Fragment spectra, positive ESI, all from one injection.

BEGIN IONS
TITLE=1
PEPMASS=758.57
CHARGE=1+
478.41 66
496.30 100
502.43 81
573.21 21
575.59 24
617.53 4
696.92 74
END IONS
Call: Tentative composition C42H81NO8P+. tR 39.5 min. CE 35.

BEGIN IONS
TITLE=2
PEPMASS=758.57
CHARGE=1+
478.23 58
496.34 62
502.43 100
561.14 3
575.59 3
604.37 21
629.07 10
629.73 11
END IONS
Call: Tentatively the lipid PC 34:2 (C42H80NO8P, [M+H]+). tR 39.6 min. CE 35.

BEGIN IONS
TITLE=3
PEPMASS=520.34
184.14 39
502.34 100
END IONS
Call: Tentative composition C26H51NO7P+. This scan alone may not settle the call. tR 39.5 min. CE 35.

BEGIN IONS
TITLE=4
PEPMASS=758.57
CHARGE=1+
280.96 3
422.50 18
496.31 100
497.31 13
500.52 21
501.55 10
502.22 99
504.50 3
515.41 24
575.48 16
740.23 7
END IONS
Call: Tentative composition C42H81NO8P+. tR 38.8 min. CE 35.

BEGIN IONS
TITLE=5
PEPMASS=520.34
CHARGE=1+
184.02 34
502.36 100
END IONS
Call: Tentative composition C26H51NO7P+. This scan alone may not settle the call. tR 39.6 min. CE 35.

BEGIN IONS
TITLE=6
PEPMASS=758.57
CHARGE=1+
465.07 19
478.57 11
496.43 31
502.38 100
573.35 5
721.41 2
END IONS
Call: Tentative composition C42H81NO8P+. tR 39.5 min. CE 35.

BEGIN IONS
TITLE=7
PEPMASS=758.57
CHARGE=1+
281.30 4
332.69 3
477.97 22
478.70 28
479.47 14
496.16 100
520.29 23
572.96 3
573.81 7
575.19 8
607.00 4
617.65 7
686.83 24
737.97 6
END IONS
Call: Tentative composition C42H81NO8P+. This scan alone may not settle the call. tR 39.1 min. CE 35.

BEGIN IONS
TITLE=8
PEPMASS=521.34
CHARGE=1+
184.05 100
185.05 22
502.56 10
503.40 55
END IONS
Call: Tentative composition C26H51NO7P+. What was isolated is the M+1 isotope of that ion. tR 38.8 min. CE 35.

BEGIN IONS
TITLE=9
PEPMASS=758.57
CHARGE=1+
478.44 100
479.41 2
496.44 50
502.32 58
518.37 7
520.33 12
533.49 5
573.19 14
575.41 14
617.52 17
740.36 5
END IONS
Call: Tentative composition C42H81NO8P+. This scan alone may not settle the call. tR 38.9 min. CE 35.

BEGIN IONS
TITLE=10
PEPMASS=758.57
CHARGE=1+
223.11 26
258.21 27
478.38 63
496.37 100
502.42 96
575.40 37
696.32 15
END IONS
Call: Tentative composition C42H81NO8P+. This scan alone may not settle the call. tR 38.9 min. CE 35.

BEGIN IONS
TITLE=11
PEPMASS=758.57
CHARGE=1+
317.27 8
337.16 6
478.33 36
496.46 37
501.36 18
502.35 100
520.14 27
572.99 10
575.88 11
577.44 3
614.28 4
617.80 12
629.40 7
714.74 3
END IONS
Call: Tentative composition C42H81NO8P+. This scan alone may not settle the call. tR 39.0 min. CE 35.

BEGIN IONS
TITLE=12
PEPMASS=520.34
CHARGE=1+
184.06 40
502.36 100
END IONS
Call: Tentative composition C26H51NO7P+. This scan alone may not settle the call. tR 39.7 min. CE 35.

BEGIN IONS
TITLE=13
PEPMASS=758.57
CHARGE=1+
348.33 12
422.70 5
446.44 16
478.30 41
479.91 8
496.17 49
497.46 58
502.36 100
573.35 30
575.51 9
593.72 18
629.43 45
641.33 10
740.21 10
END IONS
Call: Tentative composition C42H81NO8P+. tR 39.0 min. CE 35.

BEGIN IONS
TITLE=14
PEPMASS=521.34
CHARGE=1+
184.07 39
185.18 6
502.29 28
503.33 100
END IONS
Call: Tentatively the lipid LPC 18:2 (C26H51NO7P, [M]+). What was isolated is the M+1 isotope of that ion. tR 39.7 min. CE 35.

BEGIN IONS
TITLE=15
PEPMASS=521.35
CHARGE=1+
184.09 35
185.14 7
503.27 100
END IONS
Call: Tentative composition C26H51NO7P+. What was isolated is the M+1 isotope of that ion. tR 39.7 min. CE 35.

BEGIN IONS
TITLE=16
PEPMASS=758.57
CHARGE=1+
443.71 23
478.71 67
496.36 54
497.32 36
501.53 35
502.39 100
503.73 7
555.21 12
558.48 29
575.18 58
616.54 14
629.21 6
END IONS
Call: Tentative composition C42H81NO8P+. tR 39.4 min. CE 35.

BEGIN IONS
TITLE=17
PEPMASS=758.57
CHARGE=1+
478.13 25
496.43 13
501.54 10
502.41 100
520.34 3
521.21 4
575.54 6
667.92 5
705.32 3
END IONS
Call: Tentative composition C42H81NO8P+. This scan alone may not settle the call. tR 38.9 min. CE 35.

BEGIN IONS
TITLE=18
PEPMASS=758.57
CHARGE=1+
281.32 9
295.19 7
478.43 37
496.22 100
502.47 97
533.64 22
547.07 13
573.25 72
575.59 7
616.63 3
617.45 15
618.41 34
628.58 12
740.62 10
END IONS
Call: Tentative composition C42H81NO8P+. This scan alone may not settle the call. tR 39.2 min. CE 35.

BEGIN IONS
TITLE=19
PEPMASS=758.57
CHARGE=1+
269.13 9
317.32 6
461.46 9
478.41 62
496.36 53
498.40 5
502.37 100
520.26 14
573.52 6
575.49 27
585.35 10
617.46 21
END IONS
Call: Tentative composition C42H81NO8P+. This scan alone may not settle the call. tR 38.9 min. CE 35.

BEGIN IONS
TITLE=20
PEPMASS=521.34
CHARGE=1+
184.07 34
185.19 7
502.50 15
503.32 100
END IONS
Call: Tentative composition C26H51NO7P+. What was isolated is the M+1 isotope of that ion. tR 39.6 min. CE 35.

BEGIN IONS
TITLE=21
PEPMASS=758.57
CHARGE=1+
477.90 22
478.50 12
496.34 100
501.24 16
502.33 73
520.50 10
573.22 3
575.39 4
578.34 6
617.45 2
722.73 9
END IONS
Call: Tentative composition C42H81NO8P+. This scan alone may not settle the call. tR 39.0 min. CE 35.

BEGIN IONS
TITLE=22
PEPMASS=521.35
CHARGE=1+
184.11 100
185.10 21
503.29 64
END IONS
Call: Ion C26H51NO7P+, likely [M+H]+ of C26H50NO7P; structure open. Likely class: Glycerophospholipids. What was isolated is the M+1 isotope of that ion. tR 38.9 min. CE 35.

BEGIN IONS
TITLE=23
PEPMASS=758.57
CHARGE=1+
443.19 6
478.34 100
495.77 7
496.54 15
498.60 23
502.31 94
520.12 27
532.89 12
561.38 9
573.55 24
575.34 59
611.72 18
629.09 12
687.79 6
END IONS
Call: Tentative composition C42H81NO8P+. This scan alone may not settle the call. tR 39.1 min. CE 35.

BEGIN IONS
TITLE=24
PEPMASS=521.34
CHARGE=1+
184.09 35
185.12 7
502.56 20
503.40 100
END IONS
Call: Tentative composition C26H51NO7P+. What was isolated is the M+1 isotope of that ion. tR 39.7 min. CE 35.

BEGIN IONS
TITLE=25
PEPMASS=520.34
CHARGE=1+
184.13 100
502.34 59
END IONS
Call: Ion C26H51NO7P+, likely [M+H]+ of C26H50NO7P; structure open. Likely class: Glycerophospholipids. This scan alone may not settle the call. tR 39.0 min. CE 35.

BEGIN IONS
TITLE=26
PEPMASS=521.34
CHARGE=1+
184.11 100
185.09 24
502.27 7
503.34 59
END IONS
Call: Tentatively the lipid LPC 18:2 (C26H50NO7P, [M+H]+). What was isolated is the M+1 isotope of that ion. tR 38.9 min. CE 35.

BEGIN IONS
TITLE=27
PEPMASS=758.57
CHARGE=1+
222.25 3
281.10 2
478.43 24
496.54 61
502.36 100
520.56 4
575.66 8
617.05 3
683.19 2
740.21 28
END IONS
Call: Tentative composition C42H81NO8P+. This scan alone may not settle the call. tR 39.1 min. CE 35.

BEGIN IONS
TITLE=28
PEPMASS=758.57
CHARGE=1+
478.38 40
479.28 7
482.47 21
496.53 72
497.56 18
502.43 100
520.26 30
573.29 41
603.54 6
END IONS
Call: Tentative composition C42H81NO8P+. tR 39.5 min. CE 35.

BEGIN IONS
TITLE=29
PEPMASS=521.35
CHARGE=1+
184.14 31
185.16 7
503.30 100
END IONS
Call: Tentative composition C26H51NO7P+. What was isolated is the M+1 isotope of that ion. tR 39.7 min. CE 35.

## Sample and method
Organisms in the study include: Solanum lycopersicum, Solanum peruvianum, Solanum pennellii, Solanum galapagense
MS platform: LTQ-FT (Thermo Fisher Scientific)
Sample: cultivar: LA3858; tissue: fruit; organism: Solanum peruvianum
Dataset: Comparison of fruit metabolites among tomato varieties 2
